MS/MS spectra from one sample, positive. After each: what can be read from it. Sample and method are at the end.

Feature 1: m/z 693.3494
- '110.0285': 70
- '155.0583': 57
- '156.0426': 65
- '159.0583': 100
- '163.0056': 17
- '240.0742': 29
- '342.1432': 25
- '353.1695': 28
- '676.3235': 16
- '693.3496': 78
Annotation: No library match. No formula scored well. Neutral losses: NH3 to 676.3235. It comes off at 172 s.

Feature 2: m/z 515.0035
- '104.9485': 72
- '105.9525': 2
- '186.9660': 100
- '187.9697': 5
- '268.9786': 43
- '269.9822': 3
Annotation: Likely inorganic or metal-containing ion. Confidence 0.80. It comes off at 562 s.

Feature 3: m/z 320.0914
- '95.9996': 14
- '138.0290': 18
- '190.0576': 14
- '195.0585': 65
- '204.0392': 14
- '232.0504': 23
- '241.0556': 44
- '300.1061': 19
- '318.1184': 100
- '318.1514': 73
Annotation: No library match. No formula scored well. By mass alone: 138.0290 C5H4N3O2+. It comes off at 131 s.

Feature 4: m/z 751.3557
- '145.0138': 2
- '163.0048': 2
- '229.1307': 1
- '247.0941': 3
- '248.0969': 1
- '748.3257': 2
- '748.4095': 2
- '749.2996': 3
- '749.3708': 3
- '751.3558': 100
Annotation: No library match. No formula scored well. By mass alone: 145.0138 C5H5O5+. It comes off at 206 s.

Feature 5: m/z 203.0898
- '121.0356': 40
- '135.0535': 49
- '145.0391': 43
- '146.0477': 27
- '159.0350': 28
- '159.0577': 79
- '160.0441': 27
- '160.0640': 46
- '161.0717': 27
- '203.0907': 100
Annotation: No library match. No formula scored well. It comes off at 231 s.

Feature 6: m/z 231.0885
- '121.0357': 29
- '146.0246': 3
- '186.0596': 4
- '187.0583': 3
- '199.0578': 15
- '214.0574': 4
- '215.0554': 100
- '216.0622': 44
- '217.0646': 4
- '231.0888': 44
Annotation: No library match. Tentative formulas, best first: C10H15O6+, score 0.12. It comes off at 187 s.

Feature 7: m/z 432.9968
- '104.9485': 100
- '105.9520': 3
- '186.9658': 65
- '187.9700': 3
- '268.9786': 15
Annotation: Likely inorganic or metal-containing ion. Confidence 0.80. It comes off at 566 s.

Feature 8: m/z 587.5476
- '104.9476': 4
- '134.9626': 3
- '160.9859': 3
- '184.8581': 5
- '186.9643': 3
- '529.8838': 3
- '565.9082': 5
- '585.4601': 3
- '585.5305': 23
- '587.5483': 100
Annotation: Likely inorganic or metal-containing ion. A better scan would help confirm this. Confidence 0.71. It comes off at 548 s.

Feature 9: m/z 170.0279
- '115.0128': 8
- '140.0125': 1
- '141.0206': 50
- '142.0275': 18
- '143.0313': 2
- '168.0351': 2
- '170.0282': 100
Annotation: Probably not a sample metabolite as such: calcium adduct ion, CaC9H8N+. Confidence 0.57. It comes off at 155 s.

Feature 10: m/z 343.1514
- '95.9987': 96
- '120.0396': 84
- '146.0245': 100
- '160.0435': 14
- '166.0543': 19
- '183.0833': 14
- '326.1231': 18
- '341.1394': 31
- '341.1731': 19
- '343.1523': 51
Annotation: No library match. No formula scored well. Neutral losses: NH3 to 326.1231. It comes off at 187 s.

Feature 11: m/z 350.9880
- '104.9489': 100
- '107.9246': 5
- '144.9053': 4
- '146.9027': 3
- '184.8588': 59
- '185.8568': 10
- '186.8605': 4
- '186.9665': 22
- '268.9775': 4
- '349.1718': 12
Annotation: Likely inorganic or metal-containing ion. Confidence 0.80. It comes off at 551 s.

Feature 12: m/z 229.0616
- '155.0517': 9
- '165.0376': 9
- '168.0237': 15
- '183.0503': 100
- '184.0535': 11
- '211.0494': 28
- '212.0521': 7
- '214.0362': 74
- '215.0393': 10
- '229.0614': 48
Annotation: Likely formula C12H8N2O3 ([M+H]+, ion C12H9N2O3+). It comes off at 200 s.

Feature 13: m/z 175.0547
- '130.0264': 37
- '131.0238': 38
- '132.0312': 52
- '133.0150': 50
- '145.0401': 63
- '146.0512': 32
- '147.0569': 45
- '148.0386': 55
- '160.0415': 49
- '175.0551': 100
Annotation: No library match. No formula scored well. It comes off at 199 s.

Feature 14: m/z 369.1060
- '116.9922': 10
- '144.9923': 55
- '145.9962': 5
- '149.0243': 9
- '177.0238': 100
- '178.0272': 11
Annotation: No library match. Tentative formulas, best first: C17H16F3N2O4+, score 0.17. It comes off at 159 s.

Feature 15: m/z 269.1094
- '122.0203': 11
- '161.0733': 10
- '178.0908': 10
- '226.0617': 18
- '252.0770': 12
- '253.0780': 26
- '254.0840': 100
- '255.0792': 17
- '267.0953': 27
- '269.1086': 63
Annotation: Tentative composition C16H14FN2O+. Confidence 0.57. It comes off at 167 s.
Peak assignments: 269.1086: precursor; 254.0840: C15H11FN2O+•; 253.0780: C15H10FN2O+ (CH4 lost); 178.0908: C10H11FN2+•

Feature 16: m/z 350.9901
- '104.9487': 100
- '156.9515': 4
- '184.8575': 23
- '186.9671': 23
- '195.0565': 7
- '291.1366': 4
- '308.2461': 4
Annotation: Likely inorganic or metal-containing ion. Confidence 0.80. It comes off at 366 s.

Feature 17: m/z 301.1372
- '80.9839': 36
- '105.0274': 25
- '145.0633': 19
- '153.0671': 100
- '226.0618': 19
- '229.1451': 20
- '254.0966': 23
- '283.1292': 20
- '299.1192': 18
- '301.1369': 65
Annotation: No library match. No formula scored well. It comes off at 233 s.

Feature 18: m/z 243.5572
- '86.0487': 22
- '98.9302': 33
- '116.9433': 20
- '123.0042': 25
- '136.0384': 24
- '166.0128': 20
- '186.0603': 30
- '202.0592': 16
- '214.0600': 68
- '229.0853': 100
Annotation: Likely inorganic or metal-containing ion. A better scan would help confirm this. Confidence 0.78. It comes off at 133 s.

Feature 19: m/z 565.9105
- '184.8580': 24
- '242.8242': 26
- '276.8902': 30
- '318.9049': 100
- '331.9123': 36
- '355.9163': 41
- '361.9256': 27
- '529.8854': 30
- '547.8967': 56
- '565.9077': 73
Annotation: Likely inorganic or metal-containing ion. Confidence 0.80. It comes off at 557 s.

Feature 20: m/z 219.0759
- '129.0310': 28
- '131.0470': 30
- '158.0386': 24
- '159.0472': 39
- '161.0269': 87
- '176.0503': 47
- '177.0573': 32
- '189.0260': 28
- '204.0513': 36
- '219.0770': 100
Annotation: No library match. No formula scored well. It comes off at 194 s.

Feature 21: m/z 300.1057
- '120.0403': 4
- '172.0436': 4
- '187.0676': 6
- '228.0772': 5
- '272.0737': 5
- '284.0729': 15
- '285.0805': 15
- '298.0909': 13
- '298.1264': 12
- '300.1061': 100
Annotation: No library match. No formula scored well. Neutral losses: C2H4 to 272.0737, C6H12O6 to 120.0403. It comes off at 156 s.

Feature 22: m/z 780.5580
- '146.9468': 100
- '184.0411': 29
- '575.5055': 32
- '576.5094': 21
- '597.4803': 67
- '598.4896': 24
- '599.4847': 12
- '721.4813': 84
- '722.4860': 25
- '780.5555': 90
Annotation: Tentative composition C42H80NNaO8P+. Confidence 0.59. It comes off at 421 s.
Peak assignments: 780.5555: precursor; 721.4813: C39H71NaO8P+ (C3H9N lost); 598.4896: C33H70NNaO4P+ (C9H10O4 lost); 575.5055: C37H67O4+; 146.9468: C3O5P+

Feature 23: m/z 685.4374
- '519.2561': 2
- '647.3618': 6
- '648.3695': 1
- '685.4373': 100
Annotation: Tentative composition C42H63NaO4P+. This ion alone may not settle the call. It comes off at 464 s.

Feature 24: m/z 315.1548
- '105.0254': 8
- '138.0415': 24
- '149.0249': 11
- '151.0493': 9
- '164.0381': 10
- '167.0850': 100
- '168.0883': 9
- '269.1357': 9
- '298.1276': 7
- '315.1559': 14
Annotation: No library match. Tentative formulas, best first: C14H23N2O6+, score 0.54. The first would be C14H22N2O6 as [M+H]+. If C14H23N2O6+: fragment formulas: 298.1276 C14H20NO6+, 167.0850 C13H11+, 151.0493 C7H7N2O2+. It comes off at 246 s.

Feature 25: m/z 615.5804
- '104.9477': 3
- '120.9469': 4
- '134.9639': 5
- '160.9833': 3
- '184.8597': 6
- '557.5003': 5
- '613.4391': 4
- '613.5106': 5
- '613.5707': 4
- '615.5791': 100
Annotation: Likely inorganic or metal-containing ion. A better scan would help confirm this. Confidence 0.78. It comes off at 455 s.

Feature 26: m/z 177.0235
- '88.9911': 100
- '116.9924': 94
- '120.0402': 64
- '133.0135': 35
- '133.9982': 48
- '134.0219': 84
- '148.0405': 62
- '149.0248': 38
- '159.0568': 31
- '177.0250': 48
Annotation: Probably not a sample metabolite as such: calcium adduct ion, CaC5H12NOCl+. Confidence 0.59. It comes off at 159 s.

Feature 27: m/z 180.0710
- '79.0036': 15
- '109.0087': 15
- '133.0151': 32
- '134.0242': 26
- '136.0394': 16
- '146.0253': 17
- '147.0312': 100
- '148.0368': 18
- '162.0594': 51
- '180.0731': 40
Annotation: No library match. No formula scored well. Neutral losses: H2O to 162.0594. It comes off at 220 s.

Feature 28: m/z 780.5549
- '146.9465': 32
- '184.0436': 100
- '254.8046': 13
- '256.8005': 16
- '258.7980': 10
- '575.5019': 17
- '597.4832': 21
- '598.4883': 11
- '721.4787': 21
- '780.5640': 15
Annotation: Tentative composition C42H80NNaO8P+. Confidence 0.59. It comes off at 557 s.
Peak assignments: 721.4787: C39H71NaO8P+ (C3H9N lost); 146.9465: CHNaO5P+

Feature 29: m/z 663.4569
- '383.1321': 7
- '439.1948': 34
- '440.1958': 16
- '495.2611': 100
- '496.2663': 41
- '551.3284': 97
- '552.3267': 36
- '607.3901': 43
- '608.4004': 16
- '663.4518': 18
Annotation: Tentative composition C42H64O4P+. This ion alone may not settle the call. It comes off at 508 s.

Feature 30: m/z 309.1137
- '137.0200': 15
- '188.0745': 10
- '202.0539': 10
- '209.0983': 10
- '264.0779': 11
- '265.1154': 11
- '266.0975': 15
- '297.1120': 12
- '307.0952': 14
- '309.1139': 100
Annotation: Tentative composition C19H17O4+. It comes off at 248 s.

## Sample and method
Source: Paenibacillus peoriae
Mass spectrometer: impact HD
Material: ground coffee culture extract
Extract: 50% methanol in water
Time: day 1
Title: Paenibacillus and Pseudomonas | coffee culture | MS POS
